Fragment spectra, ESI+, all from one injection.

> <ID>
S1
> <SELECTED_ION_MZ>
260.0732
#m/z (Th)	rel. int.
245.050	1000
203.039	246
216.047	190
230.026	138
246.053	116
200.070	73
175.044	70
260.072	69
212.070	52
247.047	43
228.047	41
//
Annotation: Likely formula C14H13NO2S ([M+H]+, ion C14H14NO2S+). Estimated probability 0.88. It comes off at 6.0 min.
Peak formulas, by exact mass: 260.072 precursor | 230.026 C12H8NO2S+ (loss of C2H6) | 228.047 C13H10NOS+ (loss of CH4O) | 216.047 C12H10NOS+ (loss of C2H4O) | 212.070 C13H10NO2+ (loss of CH4S) | 200.070 C12H10NO2+ (loss of C2H4S)

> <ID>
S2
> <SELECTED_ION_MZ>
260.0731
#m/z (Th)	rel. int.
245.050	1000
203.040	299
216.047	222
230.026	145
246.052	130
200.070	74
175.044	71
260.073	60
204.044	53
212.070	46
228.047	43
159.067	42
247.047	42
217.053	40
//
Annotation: Likely formula C14H13NO2S ([M+H]+, ion C14H14NO2S+). Estimated probability 0.88. It comes off at 6.0 min.
Peak formulas, by exact mass: 260.073 precursor | 230.026 C12H8NO2S+ (loss of C2H6) | 228.047 C13H10NOS+ (loss of CH4O) | 216.047 C12H10NOS+ (loss of C2H4O) | 212.070 C13H10NO2+ (loss of CH4S) | 200.070 C12H10NO2+ (loss of C2H4S)

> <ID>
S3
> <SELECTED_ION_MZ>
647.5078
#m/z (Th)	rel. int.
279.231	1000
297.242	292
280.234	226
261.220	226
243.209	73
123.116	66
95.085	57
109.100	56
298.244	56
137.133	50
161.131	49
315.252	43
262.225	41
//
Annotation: Tentative composition C36H71O9+. Estimated probability 0.57. It comes off at 6.1 min.
Peak formulas, by exact mass: 315.252 C18H35O4+ | 297.242 C18H33O3+ | 279.231 C18H31O2+ | 261.220 C18H29O+ | 243.209 C18H27+ | 161.131 C12H17+ | 137.133 C10H17+ | 123.116 C9H15+ | 109.100 C8H13+ | 95.085 C7H11+

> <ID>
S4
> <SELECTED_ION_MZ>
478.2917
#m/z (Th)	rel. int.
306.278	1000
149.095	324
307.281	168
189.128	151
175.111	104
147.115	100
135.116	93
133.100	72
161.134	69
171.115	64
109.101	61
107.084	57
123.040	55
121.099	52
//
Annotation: Likely formula C23H44NO7P ([M+H]+, ion C23H45NO7P+). Estimated probability 0.84. It comes off at 6.2 min.
Candidates for C23H44NO7P [M+H]+, with the chance of each: GP-NAE 18:2, CCCCCC=CCC=CCCCCCCCC(=O)NCCOP(=O)(O)OCC(O)CO (0.55) | CCCCCC=CCC=CCCCCCCCC(=O)C(CN)OP(=O)(O)OCC(O)CO (0.04) | other (0.41)
Peak formulas, by exact mass: 306.278 C20H36NO+ | 189.128 C13H17O+ | 175.111 C12H15O+ | 171.115 C13H15+ | 161.134 C12H17+ | 149.095 C10H13O+ | 147.115 C11H15+ | 135.116 C10H15+ | 133.100 C10H13+ | 121.099 C9H13+ | 109.101 C8H13+ | 107.084 C8H11+

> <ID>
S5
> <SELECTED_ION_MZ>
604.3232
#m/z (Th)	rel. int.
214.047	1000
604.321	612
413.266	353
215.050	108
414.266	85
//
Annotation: Tentative composition C34H47NNaO7+. Estimated probability 0.64. It comes off at 6.2 min.
Candidates for C34H47NO7 [M+Na]+, with the chance of each: CC(CCC(=O)O)C1CCC2C3C(O)CC4CC(OC(=O)CC5C(=O)Nc6ccccc65)CCC4(C)C3CC(O)C12C (in silico) (0.23) | other (0.77)
Peak formulas, by exact mass: 604.321 precursor | 214.047 C10H9NNaO3+

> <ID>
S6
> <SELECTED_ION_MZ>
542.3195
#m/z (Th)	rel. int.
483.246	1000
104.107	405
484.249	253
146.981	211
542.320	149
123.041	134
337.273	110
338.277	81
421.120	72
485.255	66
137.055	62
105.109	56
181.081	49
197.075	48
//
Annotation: Likely formula C26H50NO7P ([M+Na]+, ion C26H50NNaO7P+). Likely class: Glycerophospholipids. Estimated probability 0.94. It comes off at 6.4 min.
Peak formulas, by exact mass: 542.320 precursor | 483.246 C23H41NaO7P+ (loss of C3H9N) | 146.981 C2H5NaO4P+ | 123.041 C5H8NaO2+ | 104.107 C5H14NO+

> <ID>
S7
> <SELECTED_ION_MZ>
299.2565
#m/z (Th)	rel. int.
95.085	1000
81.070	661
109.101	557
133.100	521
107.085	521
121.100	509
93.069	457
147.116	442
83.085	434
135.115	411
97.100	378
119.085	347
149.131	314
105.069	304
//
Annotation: Tentatively the lipid FA 16:1;O ethyl ester (C18H34O3, [M+H]+). Estimated probability 0.57. It comes off at 6.7 min.
Peak formulas, by exact mass: 149.131 C11H17+ | 147.116 C11H15+ | 135.115 C10H15+ | 133.100 C10H13+ | 121.100 C9H13+ | 119.085 C9H11+ | 109.101 C8H13+ | 107.085 C8H11+ | 105.069 C8H9+ | 97.100 C7H13+ | 95.085 C7H11+ | 93.069 C7H9+ | 83.085 C6H11+ | 81.070 C6H9+

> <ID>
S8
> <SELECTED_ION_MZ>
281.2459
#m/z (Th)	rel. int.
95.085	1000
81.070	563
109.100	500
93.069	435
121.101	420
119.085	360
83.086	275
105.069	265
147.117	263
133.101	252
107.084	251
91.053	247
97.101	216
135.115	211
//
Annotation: Tentatively the lipid FA 18:1;O (C18H34O3, [M+H-H2O]+). Estimated probability 0.56. It comes off at 6.7 min.
Peak formulas, by exact mass: 147.117 C11H15+ | 135.115 C10H15+ | 133.101 C10H13+ | 121.101 C9H13+ | 119.085 C9H11+ | 109.100 C8H13+ | 107.084 C8H11+ | 105.069 C8H9+ | 97.101 C7H13+ | 95.085 C7H11+ | 93.069 C7H9+ | 91.053 C7H7+ | 83.086 C6H11+ | 81.070 C6H9+

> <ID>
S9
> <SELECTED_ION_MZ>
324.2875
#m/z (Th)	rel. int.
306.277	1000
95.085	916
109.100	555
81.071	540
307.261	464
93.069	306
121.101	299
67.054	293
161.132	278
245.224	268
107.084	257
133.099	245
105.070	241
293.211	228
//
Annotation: Likely formula C20H37NO2 ([M+H]+, ion C20H38NO2+). Estimated probability 0.97. It comes off at 7.2 min.
Peak formulas, by exact mass: 307.261 C20H35O2+ (loss of NH3) | 306.277 C20H36NO+ (loss of H2O) | 245.224 C18H29+ (loss of C2H9NO2) | 161.132 C12H17+ | 121.101 C9H13+ | 109.100 C8H13+ | 107.084 C8H11+ | 105.070 C8H9+ | 95.085 C7H11+ | 93.069 C7H9+ | 81.071 C6H9+ | 67.054 C5H7+

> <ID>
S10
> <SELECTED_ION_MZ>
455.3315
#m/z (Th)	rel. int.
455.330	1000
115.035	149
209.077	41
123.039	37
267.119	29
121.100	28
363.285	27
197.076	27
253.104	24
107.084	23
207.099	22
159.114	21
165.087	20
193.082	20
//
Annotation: Tentative composition C24H48NaO6+. A better scan would help confirm this. Estimated probability 0.78. It comes off at 7.3 min.
Peak formulas, by exact mass: 455.330 precursor | 197.076 C8H14NaO4+ | 165.087 C8H14NaO2+ | 115.035 C3H8NaO3+

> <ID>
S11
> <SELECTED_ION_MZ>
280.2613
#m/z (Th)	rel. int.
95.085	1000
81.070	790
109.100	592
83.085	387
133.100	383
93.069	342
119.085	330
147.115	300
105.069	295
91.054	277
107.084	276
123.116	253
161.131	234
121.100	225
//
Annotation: Tentatively the lipid FA 18:2 amide (C18H33NO, [M+H]+). Estimated probability 0.66. It comes off at 7.5 min.
Peak formulas, by exact mass: 147.115 C11H15+ | 133.100 C10H13+ | 123.116 C9H15+ | 121.100 C9H13+ | 119.085 C9H11+ | 109.100 C8H13+ | 107.084 C8H11+ | 105.069 C8H9+ | 95.085 C7H11+ | 93.069 C7H9+ | 91.054 C7H7+ | 83.085 C6H11+ | 81.070 C6H9+

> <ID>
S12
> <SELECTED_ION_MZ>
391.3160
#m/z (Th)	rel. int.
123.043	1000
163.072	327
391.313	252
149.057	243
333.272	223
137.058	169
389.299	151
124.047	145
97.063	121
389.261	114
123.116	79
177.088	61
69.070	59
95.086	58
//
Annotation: Fragments with one fitting formula: 95.086 C7H11+, 69.070 C5H9+. No confident formula. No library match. It comes off at 7.6 min.

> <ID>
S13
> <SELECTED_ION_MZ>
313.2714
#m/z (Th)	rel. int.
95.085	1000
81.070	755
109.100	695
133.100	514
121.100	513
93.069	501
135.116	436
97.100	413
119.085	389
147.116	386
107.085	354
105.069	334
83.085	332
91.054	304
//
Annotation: Likely formula C19H36O3 ([M+H]+, ion C19H37O3+). Estimated probability 0.79. It comes off at 7.7 min.
Peak formulas, by exact mass: 147.116 C11H15+ | 135.116 C10H15+ | 133.100 C10H13+ | 121.100 C9H13+ | 119.085 C9H11+ | 109.100 C8H13+ | 107.085 C8H11+ | 105.069 C8H9+ | 97.100 C7H13+ | 95.085 C7H11+ | 93.069 C7H9+ | 91.054 C7H7+ | 83.085 C6H11+ | 81.070 C6H9+

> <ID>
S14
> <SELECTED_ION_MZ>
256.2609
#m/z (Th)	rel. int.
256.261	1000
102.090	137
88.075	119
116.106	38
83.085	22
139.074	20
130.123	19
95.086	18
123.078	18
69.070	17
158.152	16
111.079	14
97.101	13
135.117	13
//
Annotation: [M+H]+ of C16H33NO; probably amylamine-C11:0, CCCCCCCCCCC(=O)NCCCCC or a near isomer. Estimated probability 0.71. It comes off at 7.8 min.
Peak formulas, by exact mass: 256.261 precursor | 135.117 C10H15+ | 130.123 C7H16NO+ | 116.106 C6H14NO+ | 111.079 C7H11O+ | 102.090 C5H12NO+ | 97.101 C7H13+ | 95.086 C7H11+ | 88.075 C4H10NO+ | 83.085 C6H11+ | 69.070 C5H9+

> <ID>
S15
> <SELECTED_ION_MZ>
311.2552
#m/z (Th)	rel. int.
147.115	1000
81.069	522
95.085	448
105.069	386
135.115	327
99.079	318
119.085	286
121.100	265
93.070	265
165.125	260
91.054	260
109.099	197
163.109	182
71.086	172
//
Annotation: Composition C19H35O3+; not identified further. Likely class: Fatty Acyls. Estimated probability 1.00. It comes off at 8.0 min.
Peak formulas, by exact mass: 135.115 C10H15+ | 121.100 C9H13+ | 119.085 C9H11+ | 105.069 C8H9+ | 99.079 C6H11O+ | 95.085 C7H11+ | 93.070 C7H9+ | 91.054 C7H7+ | 81.069 C6H9+ | 71.086 C5H11+

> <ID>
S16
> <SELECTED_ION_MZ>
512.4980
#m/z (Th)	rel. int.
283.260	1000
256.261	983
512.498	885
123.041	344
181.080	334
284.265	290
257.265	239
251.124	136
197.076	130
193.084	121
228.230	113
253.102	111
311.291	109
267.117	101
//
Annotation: Tentative composition C32H66NO3+. Estimated probability 0.65. It comes off at 9.1 min.
Peak formulas, by exact mass: 512.498 precursor | 311.291 C20H39O2+ | 283.260 C18H35O2+ | 256.261 C16H34NO+ | 228.230 C14H30NO+

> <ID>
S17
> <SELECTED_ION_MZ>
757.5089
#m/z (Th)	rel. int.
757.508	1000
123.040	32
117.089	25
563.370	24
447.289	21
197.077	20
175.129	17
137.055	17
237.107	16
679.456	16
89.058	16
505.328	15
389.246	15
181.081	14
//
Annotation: Neutral losses: C6H6 to 679.456. Fragments with one fitting formula: 89.058 C4H9O2+. No confident formula. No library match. It comes off at 9.2 min.

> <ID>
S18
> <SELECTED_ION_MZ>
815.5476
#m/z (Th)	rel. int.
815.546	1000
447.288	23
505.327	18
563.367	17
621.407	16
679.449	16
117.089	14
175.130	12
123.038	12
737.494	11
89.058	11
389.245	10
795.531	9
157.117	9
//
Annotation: Fragments with one fitting formula: 89.058 C4H9O2+. No confident formula. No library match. It comes off at 9.5 min.

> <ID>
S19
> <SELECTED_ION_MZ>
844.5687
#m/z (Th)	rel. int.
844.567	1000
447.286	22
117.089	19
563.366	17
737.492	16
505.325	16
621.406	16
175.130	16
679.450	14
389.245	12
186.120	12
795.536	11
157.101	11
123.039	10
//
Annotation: Fragments with one fitting formula: 157.101 C12H13+. No confident formula. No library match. It comes off at 9.7 min.

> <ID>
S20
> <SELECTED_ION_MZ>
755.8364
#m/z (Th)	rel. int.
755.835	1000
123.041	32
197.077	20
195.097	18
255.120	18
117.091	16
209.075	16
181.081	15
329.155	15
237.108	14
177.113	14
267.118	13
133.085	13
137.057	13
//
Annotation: No confident formula. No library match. It comes off at 10.3 min.

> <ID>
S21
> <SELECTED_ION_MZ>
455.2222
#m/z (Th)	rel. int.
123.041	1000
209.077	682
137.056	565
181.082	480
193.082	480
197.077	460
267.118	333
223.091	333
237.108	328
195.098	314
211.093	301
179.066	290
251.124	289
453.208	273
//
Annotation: Likely formula C21H36O9 ([M+Na]+, ion C21H36NaO9+). A better scan would help confirm this. Estimated probability 0.76. It comes off at 10.6 min.
Peak formulas, by exact mass: 267.118 C12H20NaO5+ | 251.124 C12H20NaO4+ | 237.108 C11H18NaO4+ | 223.091 C10H16NaO4+ | 211.093 C9H16NaO4+ | 209.077 C9H14NaO4+ | 197.077 C8H14NaO4+ | 195.098 C9H16NaO3+ | 193.082 C9H14NaO3+ | 181.082 C8H14NaO3+ | 179.066 C8H12NaO3+ | 137.056 C6H10NaO2+ | 123.041 C5H8NaO2+

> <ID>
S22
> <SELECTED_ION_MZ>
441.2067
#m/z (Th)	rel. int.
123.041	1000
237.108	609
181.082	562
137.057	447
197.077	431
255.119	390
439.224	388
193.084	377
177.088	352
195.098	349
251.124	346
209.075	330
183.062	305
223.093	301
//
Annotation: Likely formula C20H34O9 ([M+Na]+, ion C20H34NaO9+). A better scan would help confirm this. Estimated probability 0.76. It comes off at 10.6 min.
Peak formulas, by exact mass: 255.119 C11H20NaO5+ | 251.124 C12H20NaO4+ | 237.108 C11H18NaO4+ | 223.093 C10H16NaO4+ | 197.077 C8H14NaO4+ | 195.098 C9H16NaO3+ | 183.062 C7H12NaO4+ | 181.082 C8H14NaO3+ | 177.088 C9H14NaO2+ | 137.057 C6H10NaO2+ | 123.041 C5H8NaO2+

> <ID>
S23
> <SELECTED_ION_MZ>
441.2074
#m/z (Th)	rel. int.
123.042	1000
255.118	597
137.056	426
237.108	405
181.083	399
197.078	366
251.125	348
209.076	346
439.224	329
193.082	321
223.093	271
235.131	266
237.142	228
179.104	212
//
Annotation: Likely formula C20H34O9 ([M+Na]+, ion C20H34NaO9+). A better scan would help confirm this. Estimated probability 0.76. It comes off at 10.7 min.
Peak formulas, by exact mass: 255.118 C11H20NaO5+ | 237.108 C11H18NaO4+ | 223.093 C10H16NaO4+ | 209.076 C9H14NaO4+ | 197.078 C8H14NaO4+ | 193.082 C9H14NaO3+ | 181.083 C8H14NaO3+ | 137.056 C6H10NaO2+ | 123.042 C5H8NaO2+

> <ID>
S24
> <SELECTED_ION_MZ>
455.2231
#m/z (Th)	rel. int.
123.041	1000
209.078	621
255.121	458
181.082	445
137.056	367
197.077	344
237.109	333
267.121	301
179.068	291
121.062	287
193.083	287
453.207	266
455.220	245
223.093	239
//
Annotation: Likely formula C21H36O9 ([M+Na]+, ion C21H36NaO9+). A better scan would help confirm this. Estimated probability 0.78. It comes off at 10.7 min.
Peak formulas, by exact mass: 455.220 precursor | 237.109 C11H18NaO4+ | 223.093 C10H16NaO4+ | 209.078 C9H14NaO4+ | 197.077 C8H14NaO4+ | 193.083 C9H14NaO3+ | 181.082 C8H14NaO3+ | 179.068 C8H12NaO3+ | 137.056 C6H10NaO2+ | 123.041 C5H8NaO2+ | 121.062 C6H10NaO+

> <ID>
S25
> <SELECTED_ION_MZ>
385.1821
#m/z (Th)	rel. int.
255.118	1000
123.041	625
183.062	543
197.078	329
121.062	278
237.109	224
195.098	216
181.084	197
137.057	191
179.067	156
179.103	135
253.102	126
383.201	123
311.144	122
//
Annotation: Tentative composition C17H30NaO8+. Estimated probability 0.60. It comes off at 10.7 min.
Peak formulas, by exact mass: 311.144 C14H24NaO6+ (loss of C3H6O2) | 255.118 C11H20NaO5+ | 253.102 C11H18NaO5+ | 237.109 C11H18NaO4+ | 197.078 C8H14NaO4+ | 195.098 C9H16NaO3+ | 183.062 C7H12NaO4+ | 179.103 C9H16NaO2+ | 179.067 C8H12NaO3+ | 137.057 C6H10NaO2+ | 123.041 C5H8NaO2+ | 121.062 C6H10NaO+

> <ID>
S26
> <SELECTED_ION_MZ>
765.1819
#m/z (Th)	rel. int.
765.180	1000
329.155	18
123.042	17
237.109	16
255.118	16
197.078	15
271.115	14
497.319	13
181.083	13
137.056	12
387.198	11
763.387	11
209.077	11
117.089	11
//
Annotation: Tentative composition C32H38NaO20+. A better scan would help confirm this. Estimated probability 0.81. It comes off at 10.8 min.
Peak formulas, by exact mass: 765.180 precursor | 237.109 C11H18NaO4+ | 209.077 C9H14NaO4+ | 181.083 C8H14NaO3+ | 137.056 C6H10NaO2+ | 123.042 C5H8NaO2+ | 117.089 C6H13O2+

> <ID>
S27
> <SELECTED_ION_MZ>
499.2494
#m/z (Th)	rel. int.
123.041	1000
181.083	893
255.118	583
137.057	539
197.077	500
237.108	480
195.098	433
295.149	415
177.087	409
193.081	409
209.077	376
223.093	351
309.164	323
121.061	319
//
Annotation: Tentative composition C23H40NaO10+. A better scan would help confirm this. Estimated probability 0.72. It comes off at 10.8 min.
Peak formulas, by exact mass: 309.164 C15H26NaO5+ | 295.149 C14H24NaO5+ | 237.108 C11H18NaO4+ | 223.093 C10H16NaO4+ | 209.077 C9H14NaO4+ | 197.077 C8H14NaO4+ | 195.098 C9H16NaO3+ | 193.081 C9H14NaO3+ | 181.083 C8H14NaO3+ | 177.087 C9H14NaO2+ | 137.057 C6H10NaO2+ | 123.041 C5H8NaO2+ | 121.061 C6H10NaO+

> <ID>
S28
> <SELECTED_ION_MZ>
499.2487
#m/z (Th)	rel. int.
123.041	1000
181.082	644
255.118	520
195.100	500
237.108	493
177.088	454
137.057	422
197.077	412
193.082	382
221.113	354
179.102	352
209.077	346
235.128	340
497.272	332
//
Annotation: Tentative composition C23H40NaO10+. A better scan would help confirm this. Estimated probability 0.71. It comes off at 10.9 min.
Peak formulas, by exact mass: 237.108 C11H18NaO4+ | 235.128 C12H20NaO3+ | 221.113 C11H18NaO3+ | 209.077 C9H14NaO4+ | 197.077 C8H14NaO4+ | 193.082 C9H14NaO3+ | 181.082 C8H14NaO3+ | 179.102 C9H16NaO2+ | 177.088 C9H14NaO2+ | 137.057 C6H10NaO2+ | 123.041 C5H8NaO2+

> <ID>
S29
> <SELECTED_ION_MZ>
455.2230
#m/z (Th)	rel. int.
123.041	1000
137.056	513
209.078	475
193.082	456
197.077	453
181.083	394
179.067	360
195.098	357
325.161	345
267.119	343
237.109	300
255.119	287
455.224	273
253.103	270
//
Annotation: Likely formula C21H36O9 ([M+Na]+, ion C21H36NaO9+). A better scan would help confirm this. Estimated probability 0.76. It comes off at 11.1 min.
Peak formulas, by exact mass: 455.224 precursor | 267.119 C12H20NaO5+ | 255.119 C11H20NaO5+ | 253.103 C11H18NaO5+ | 209.078 C9H14NaO4+ | 197.077 C8H14NaO4+ | 195.098 C9H16NaO3+ | 193.082 C9H14NaO3+ | 181.083 C8H14NaO3+ | 179.067 C8H12NaO3+ | 137.056 C6H10NaO2+ | 123.041 C5H8NaO2+

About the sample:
Species: Mus musculus
Mass spectrometer: maXis
Preparation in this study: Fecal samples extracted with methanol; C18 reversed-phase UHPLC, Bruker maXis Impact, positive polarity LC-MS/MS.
Material: feces
Extract: methanol
Method: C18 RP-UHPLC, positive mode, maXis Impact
Dataset: SEED Mouse Fecal
